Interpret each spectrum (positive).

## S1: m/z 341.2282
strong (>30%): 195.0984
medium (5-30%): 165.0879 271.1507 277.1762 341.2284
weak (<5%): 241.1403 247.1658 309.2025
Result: No confident formula. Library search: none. RT 269 s.

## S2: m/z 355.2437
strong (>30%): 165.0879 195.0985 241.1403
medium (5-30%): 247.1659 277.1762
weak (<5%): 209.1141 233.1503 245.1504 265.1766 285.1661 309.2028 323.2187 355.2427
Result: No confident formula. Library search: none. RT 291 s.

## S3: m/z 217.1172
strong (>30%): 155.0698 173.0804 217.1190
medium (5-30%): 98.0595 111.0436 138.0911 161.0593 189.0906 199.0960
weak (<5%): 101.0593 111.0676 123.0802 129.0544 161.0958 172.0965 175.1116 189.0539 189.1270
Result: By mass alone: 172.0965 C8H14NO3+, 155.0698 C8H11O3+, 138.0911 C8H12NO+, 111.0436 C6H7O2+. No confident formula. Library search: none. RT 281 s.

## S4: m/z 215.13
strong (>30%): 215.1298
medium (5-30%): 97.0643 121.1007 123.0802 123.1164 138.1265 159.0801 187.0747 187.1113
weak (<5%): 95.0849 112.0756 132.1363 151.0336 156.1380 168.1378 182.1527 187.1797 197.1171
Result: By mass alone: 138.1265 C9H16N+, 123.1164 C9H15+, 121.1007 C9H13+, 95.0849 C7H11+. No confident formula. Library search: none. RT 284 s.

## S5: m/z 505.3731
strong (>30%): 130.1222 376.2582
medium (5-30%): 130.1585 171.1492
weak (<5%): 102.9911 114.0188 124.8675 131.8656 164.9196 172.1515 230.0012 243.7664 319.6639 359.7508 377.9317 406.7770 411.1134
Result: By mass alone: 171.1492 C9H19N2O+, 130.1585 C8H20N+, 130.1222 C7H16NO+. No confident formula. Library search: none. RT 249 s.

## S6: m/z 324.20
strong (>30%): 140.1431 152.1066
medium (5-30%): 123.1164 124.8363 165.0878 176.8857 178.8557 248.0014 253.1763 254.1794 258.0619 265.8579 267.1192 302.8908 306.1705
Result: By mass alone: 152.1066 C9H14NO+, 140.1431 C9H18N+, 123.1164 C9H15+. No confident formula. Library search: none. RT 277 s.

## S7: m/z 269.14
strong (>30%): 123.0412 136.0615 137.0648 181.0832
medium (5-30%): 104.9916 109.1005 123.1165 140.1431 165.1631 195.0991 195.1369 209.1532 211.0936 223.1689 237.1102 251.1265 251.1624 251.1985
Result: By mass alone: 165.1631 C12H21+, 140.1431 C9H18N+, 123.1165 C9H15+, 109.1005 C8H13+. No confident formula. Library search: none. RT 246 s.

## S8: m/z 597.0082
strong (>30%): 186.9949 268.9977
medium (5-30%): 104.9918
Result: Likely salt cluster ion: C14H21O14Na8+. Confidence 0.94. RT 231 s.

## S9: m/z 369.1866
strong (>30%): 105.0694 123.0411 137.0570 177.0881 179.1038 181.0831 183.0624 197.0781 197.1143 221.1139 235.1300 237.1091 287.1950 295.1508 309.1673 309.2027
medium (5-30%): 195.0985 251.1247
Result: By mass alone: 105.0694 C8H9+. No confident formula. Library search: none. RT 228 s.

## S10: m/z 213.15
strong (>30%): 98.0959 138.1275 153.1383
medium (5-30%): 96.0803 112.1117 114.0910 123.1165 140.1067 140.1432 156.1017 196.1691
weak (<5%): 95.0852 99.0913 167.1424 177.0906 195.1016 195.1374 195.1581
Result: By mass alone: 138.1275 C9H16N+, 123.1165 C9H15+. No confident formula. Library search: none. RT 258 s.

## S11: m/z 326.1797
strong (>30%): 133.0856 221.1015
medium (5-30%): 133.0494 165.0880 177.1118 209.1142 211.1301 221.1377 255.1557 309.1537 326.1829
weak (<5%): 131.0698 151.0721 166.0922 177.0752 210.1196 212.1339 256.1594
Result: By mass alone: 133.0856 C6H13O3+. No confident formula. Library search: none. RT 280 s.

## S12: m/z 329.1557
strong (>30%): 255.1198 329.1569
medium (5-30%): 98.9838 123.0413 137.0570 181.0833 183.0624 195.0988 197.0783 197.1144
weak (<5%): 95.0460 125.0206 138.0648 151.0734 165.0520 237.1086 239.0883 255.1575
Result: No confident formula. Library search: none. RT 290 s.

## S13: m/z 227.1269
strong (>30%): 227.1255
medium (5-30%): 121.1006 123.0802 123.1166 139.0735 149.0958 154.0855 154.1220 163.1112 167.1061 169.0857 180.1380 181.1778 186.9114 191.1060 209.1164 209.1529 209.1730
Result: By mass alone: 163.1112 C11H15O+, 154.1220 C9H16NO+, 149.0958 C10H13O+, 123.1166 C9H15+, 123.0802 C8H11O+, 121.1006 C9H13+. No confident formula. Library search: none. RT 247 s.

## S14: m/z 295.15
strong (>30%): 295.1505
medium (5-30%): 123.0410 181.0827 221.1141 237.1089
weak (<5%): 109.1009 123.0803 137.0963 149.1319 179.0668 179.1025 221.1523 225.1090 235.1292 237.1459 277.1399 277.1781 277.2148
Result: By mass alone: 149.1319 C11H17+, 137.0963 C9H13O+, 123.0803 C8H11O+, 109.1009 C8H13+. No confident formula. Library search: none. RT 236 s.

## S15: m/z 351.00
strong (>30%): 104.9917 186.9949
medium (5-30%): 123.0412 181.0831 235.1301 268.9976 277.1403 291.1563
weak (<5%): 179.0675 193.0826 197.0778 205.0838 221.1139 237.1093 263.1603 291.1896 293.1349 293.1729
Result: Likely salt cluster ion: C8H12O8Na5+. Confidence 0.66. RT 231 s.

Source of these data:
Organism: Homo sapiens
MS platform: LTQ Orbitrap Velos
Study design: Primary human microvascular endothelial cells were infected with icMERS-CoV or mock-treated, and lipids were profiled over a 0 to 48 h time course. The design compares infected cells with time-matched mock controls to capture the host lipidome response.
This injection: time: 24 h; extract: MPLEx chloroform phase (lipids); treatment: icMERS-CoV infection; material: primary human microvascular endothelial cells; method: lipidomics, positive mode, HSS T3 column, LTQ Orbitrap Velos
Dataset: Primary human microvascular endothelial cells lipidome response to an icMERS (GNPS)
